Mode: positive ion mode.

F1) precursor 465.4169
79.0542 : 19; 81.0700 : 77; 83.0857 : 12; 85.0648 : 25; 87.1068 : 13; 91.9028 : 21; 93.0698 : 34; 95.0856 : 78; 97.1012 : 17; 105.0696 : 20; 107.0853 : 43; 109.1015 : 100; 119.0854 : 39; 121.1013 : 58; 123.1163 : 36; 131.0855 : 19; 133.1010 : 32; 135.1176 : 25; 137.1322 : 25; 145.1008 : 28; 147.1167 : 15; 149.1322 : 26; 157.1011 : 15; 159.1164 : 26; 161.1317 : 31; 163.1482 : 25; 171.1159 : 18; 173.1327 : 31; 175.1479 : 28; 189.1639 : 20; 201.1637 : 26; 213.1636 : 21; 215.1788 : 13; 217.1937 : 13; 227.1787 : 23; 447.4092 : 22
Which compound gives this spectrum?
Fragments with one fitting formula: 173.1327 C13H17+, 163.1482 C12H19+, 159.1164 C12H15+, 157.1011 C12H13+, 149.1322 C11H17+, 147.1167 C11H15+, 145.1008 C11H13+, 137.1322 C10H17+, 135.1176 C10H15+, 133.1010 C10H13+, 131.0855 C10H11+, 123.1163 C9H15+, 119.0854 C9H11+, 109.1015 C8H13+, 107.0853 C8H11+, 105.0696 C8H9+, 97.1012 C7H13+, 95.0856 C7H11+, 93.0698 C7H9+, 85.0648 C5H9O+, 83.0857 C6H11+, 81.0700 C6H9+, 79.0542 C6H7+. Formula candidates: C27H53N4O2+ (score 0.24, explains 95%). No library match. It comes off at 10.1 min.

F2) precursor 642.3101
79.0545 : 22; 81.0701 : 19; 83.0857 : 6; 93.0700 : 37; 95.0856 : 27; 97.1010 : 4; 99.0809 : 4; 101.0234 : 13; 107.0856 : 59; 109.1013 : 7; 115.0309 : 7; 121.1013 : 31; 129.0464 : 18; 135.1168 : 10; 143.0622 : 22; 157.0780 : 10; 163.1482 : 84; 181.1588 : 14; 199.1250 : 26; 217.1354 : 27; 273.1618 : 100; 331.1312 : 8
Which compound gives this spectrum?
Fragments with one fitting formula: 163.1482 C12H19+, 135.1168 C10H15+, 109.1013 C8H13+, 107.0856 C8H11+, 101.0234 C4H5O3+, 95.0856 C7H11+, 93.0700 C7H9+, 83.0857 C6H11+, 81.0701 C6H9+, 79.0545 C6H7+. No confident formula. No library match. It comes off at 9.9 min.

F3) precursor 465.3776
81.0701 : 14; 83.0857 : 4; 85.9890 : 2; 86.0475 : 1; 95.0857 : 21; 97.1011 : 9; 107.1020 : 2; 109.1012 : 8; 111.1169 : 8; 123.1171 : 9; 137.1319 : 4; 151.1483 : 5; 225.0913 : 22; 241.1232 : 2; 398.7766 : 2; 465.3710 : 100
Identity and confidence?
Fragments with one fitting formula: 151.1483 C11H19+, 137.1319 C10H17+, 123.1171 C9H15+, 111.1169 C8H15+, 109.1012 C8H13+, 97.1011 C7H13+, 95.0857 C7H11+, 83.0857 C6H11+, 81.0701 C6H9+. Formula candidates: C25H53O7+ (score 0.37, explains 86%). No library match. It comes off at 10.0 min.

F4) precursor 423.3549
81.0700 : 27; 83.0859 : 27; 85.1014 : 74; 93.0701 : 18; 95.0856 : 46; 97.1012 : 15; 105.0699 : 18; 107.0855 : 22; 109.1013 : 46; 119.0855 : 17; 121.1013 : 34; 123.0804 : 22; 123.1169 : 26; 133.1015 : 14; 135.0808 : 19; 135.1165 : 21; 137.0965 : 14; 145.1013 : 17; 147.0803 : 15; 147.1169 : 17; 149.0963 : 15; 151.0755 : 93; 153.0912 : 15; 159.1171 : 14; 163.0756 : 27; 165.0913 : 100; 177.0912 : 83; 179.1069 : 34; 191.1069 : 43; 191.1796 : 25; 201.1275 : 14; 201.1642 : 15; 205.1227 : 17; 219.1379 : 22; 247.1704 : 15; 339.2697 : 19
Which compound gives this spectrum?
Fragments with one fitting formula: 159.1171 C12H15+, 149.0963 C10H13O+, 147.1169 C11H15+, 145.1013 C11H13+, 137.0965 C9H13O+, 135.1165 C10H15+, 135.0808 C9H11O+, 133.1015 C10H13+, 123.1169 C9H15+, 123.0804 C8H11O+, 119.0855 C9H11+, 109.1013 C8H13+, 107.0855 C8H11+, 105.0699 C8H9+, 97.1012 C7H13+, 95.0856 C7H11+, 93.0701 C7H9+, 85.1014 C6H13+, 83.0859 C6H11+, 81.0700 C6H9+. No confident formula. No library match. It comes off at 9.9 min.

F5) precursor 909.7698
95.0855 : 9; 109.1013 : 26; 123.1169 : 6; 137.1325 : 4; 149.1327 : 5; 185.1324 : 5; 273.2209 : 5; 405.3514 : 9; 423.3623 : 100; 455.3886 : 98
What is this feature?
Possibly a dimer of the ion at 455.3886. Fragments with one fitting formula: 149.1327 C11H17+, 123.1169 C9H15+, 109.1013 C8H13+, 95.0855 C7H11+. No confident formula. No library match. It comes off at 10.1 min.

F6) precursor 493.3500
109.1013 : 6 = C8H13+; 127.1119 : 21 = C8H15O+; 327.2534 : 38 = C19H35O4+; 349.2351 : 38 = C19H34NaO4+; 493.3504 : 100 = precursor
Annotation?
Ion formula probably C27H50NaO6+. It comes off at 10.0 min.

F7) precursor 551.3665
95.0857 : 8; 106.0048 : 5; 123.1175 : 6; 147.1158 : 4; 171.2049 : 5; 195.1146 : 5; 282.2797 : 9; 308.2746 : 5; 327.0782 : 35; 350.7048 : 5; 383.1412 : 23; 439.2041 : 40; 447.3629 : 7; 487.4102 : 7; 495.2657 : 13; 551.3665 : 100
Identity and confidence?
Fragments with one fitting formula: 123.1175 C9H15+, 95.0857 C7H11+. No confident formula. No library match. It comes off at 10.1 min.

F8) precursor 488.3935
109.1013 : 12 = C8H13+; 127.1118 : 48 = C8H15O+; 327.2534 : 100 = C19H35O4+
What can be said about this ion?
Ion formula probably C27H54NO6+. It comes off at 10.0 min.

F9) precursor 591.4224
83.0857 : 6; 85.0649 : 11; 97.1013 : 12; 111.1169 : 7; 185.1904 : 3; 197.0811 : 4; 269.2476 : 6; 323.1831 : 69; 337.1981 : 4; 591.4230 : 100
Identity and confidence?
Formula candidates: C30H59N2O9+ (score 0.63, explains 96%). Under C30H59N2O9+: assigned ions: 337.1981 C14H29N2O7+, 323.1831 C13H27N2O7+, 269.2476 C17H33O2+, 197.0811 C10H13O4+, 185.1904 C12H25O+, 111.1169 C8H15+, 97.1013 C7H13+, 85.0649 C5H9O+, 83.0857 C6H11+. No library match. It comes off at 10.1 min.

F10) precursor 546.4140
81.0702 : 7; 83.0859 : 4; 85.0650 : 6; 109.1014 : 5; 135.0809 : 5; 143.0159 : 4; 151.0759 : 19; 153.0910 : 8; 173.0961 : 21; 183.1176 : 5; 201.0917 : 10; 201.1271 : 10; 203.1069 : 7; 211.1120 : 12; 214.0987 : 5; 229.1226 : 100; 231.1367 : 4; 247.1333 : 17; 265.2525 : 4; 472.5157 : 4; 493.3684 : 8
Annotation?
Fragments with one fitting formula: 151.0759 C9H11O2+, 109.1014 C8H13+, 85.0650 C5H9O+, 81.0702 C6H9+. Formula candidates: C33H56NO5+ (score 0.39, explains 90%). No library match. It comes off at 9.9 min.

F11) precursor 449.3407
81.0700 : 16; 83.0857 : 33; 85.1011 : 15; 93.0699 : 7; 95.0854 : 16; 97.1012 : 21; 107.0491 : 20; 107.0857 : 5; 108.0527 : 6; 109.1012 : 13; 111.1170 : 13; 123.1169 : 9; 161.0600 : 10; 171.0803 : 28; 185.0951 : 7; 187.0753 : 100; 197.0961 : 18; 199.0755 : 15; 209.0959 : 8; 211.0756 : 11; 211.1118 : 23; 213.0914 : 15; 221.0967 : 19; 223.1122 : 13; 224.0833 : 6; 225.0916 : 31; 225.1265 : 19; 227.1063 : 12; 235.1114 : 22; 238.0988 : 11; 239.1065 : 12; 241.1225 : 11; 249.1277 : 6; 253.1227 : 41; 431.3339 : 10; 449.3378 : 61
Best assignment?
Formula candidates: C31H45O2+ (score 0.89, explains 95%). Under C31H45O2+: assigned ions: 253.1227 C17H17O2+, 249.1277 C18H17O+, 241.1225 C16H17O2+, 239.1065 C16H15O2+, 235.1114 C17H15O+, 227.1063 C15H15O2+, 225.0916 C15H13O2+, 223.1122 C16H15O+, 221.0967 C16H13O+, 213.0914 C14H13O2+, 211.1118 C15H15O+, 211.0756 C14H11O2+, 209.0959 C15H13O+, 199.0755 C13H11O2+, 197.0961 C14H13O+, 187.0753 C12H11O2+, 171.0803 C12H11O+, 161.0600 C10H9O2+, 123.1169 C9H15+, 111.1170 C8H15+, 109.1012 C8H13+, 107.0857 C8H11+, 107.0491 C7H7O+, 97.1012 C7H13+, 95.0854 C7H11+, 93.0699 C7H9+, 85.1011 C6H13+, 83.0857 C6H11+, 81.0700 C6H9+. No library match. It comes off at 10.2 min.

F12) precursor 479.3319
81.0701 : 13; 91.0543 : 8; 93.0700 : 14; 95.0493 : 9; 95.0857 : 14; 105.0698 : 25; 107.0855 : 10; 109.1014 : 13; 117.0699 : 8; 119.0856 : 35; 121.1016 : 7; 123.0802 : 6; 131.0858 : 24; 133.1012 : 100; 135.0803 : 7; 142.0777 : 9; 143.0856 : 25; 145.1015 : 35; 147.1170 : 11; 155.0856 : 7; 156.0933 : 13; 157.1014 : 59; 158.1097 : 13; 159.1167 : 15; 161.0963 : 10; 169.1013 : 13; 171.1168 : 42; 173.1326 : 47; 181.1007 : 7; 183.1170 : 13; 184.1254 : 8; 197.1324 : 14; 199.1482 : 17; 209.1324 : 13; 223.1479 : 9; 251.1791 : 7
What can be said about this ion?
Formula candidates: C35H43O+ (score 0.65, explains 100%); C27H47N2O3S+ (score 0.12, explains 100%). Under C35H43O+: main product ions: 251.1791 C19H23+, 223.1479 C17H19+, 209.1324 C16H17+, 199.1482 C15H19+, 197.1324 C15H17+, 183.1170 C14H15+, 181.1007 C14H13+, 173.1326 C13H17+, 171.1168 C13H15+, 169.1013 C13H13+, 161.0963 C11H13O+, 159.1167 C12H15+, 157.1014 C12H13+, 155.0856 C12H11+, 147.1170 C11H15+, 145.1015 C11H13+, 143.0856 C11H11+, 135.0803 C9H11O+, 133.1012 C10H13+, 131.0858 C10H11+, 123.0802 C8H11O+, 119.0856 C9H11+, 117.0699 C9H9+, 109.1014 C8H13+, 107.0855 C8H11+, 105.0698 C8H9+, 95.0857 C7H11+, 95.0493 C6H7O+, 93.0700 C7H9+, 91.0543 C7H7+, 81.0701 C6H9+. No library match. It comes off at 10.1 min.

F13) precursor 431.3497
83.0857 : 21 = C6H11+; 85.1013 : 10 = C6H13+; 90.9767 : 8; 97.1012 : 15 = C7H13+; 111.1168 : 9 = C8H15+; 151.0753 : 4 = C9H11O2+; 158.9642 : 7; 167.0704 : 100 = C9H11O3+; 177.0911 : 8 = C11H13O2+; 179.0704 : 6 = C10H11O3+; 189.0909 : 5 = C12H13O2+; 203.1064 : 5 = C13H15O2+; 221.1176 : 4 = C13H17O3+; 226.9518 : 5; 413.3410 : 5 = C28H45O2+; 431.3509 : 75 = precursor
Which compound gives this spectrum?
Ion formula probably C28H47O3+. (p = 0.78). It comes off at 10.2 min.
Possible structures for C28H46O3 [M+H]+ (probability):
CC(=CCC1=C(O)C(C)=C(C)C(=O)C1=O)CCCC(C)CCCC(C)CCCC(C)C, p=0.14
CC1=C(C)C2=C(CCC(C)(CCCC(C)CCCC(C)CCCC(C)C)O2)C(=O)C1=O, p=0.12
not listed, p=0.74

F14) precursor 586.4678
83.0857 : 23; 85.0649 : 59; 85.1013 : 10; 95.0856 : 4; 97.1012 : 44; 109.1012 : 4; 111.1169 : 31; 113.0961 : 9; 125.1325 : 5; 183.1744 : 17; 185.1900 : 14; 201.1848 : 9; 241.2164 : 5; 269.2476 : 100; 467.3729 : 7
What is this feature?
Formula candidates: C33H64NO7+ (score 0.85, explains 100%). Under C33H64NO7+: peaks explained: 467.3729 C28H51O5+, 269.2476 C17H33O2+, 241.2164 C15H29O2+, 201.1848 C12H25O2+, 185.1900 C12H25O+, 183.1744 C12H23O+, 125.1325 C9H17+, 113.0961 C7H13O+, 111.1169 C8H15+, 109.1012 C8H13+, 97.1012 C7H13+, 95.0856 C7H11+, 85.1013 C6H13+, 85.0649 C5H9O+, 83.0857 C6H11+. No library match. It comes off at 10.1 min.

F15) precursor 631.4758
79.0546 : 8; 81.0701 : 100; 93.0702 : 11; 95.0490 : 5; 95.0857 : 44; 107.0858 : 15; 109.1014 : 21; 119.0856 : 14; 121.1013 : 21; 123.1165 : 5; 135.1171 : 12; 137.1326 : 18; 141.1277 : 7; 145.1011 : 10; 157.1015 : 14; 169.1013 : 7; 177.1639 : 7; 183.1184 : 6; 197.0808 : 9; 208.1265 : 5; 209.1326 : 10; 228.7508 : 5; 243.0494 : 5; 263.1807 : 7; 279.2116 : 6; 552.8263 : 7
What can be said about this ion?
Fragments with one fitting formula: 169.1013 C13H13+, 157.1015 C12H13+, 145.1011 C11H13+, 141.1277 C9H17O+, 137.1326 C10H17+, 135.1171 C10H15+, 123.1165 C9H15+, 119.0856 C9H11+, 109.1014 C8H13+, 107.0858 C8H11+, 95.0857 C7H11+, 93.0702 C7H9+, 81.0701 C6H9+, 79.0546 C6H7+. Formula candidates: C39H67O4S+ (score 0.25, explains 93%); C35H67O9+ (score 0.24, explains 93%); C42H63O4+ (score 0.09, explains 93%). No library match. It comes off at 10.1 min.

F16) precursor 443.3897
81.0701 : 10 = C6H9+; 83.0857 : 15 = C6H11+; 93.0700 : 9 = C7H9+; 95.0855 : 10 = C7H11+; 107.0856 : 11 = C8H11+; 109.1013 : 42 = C8H13+; 135.1170 : 8 = C10H15+; 153.1275 : 100 = C10H17O+; 275.2369 : 5 = C19H31O+; 443.3872 : 6 = precursor
Annotation?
Ion formula probably C30H51O2+. This scan alone may not settle the call. (p = 0.84). It comes off at 10.0 min.

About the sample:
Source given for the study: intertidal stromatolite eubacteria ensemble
Mass spectrometer: Q Exactive
Preparation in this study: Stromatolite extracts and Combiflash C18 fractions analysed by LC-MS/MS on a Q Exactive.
Sample metadata: setting: intertidal pool
Dataset: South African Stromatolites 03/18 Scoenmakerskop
